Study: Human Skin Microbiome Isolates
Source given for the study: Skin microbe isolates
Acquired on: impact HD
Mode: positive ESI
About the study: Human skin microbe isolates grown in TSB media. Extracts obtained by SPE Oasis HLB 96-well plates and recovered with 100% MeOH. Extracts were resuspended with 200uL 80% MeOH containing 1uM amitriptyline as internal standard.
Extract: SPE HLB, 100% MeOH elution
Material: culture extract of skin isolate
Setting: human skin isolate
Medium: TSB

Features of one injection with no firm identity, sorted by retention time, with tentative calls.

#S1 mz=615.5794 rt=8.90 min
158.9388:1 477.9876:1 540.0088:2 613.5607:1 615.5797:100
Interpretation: Reads as inorganic or metal-containing ion. This scan alone may not settle the call.

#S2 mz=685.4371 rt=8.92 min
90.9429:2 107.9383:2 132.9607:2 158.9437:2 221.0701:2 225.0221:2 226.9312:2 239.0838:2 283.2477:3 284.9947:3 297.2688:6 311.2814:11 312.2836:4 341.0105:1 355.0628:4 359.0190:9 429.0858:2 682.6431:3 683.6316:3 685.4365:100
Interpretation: Tentative composition C42H63NaO4P+. Another ion of the same compound would help confirm this.

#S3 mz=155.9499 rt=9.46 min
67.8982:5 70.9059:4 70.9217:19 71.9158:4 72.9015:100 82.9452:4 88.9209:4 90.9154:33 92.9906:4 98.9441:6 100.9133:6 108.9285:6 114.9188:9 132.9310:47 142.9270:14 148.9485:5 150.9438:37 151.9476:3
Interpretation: Reads as inorganic or metal-containing ion.
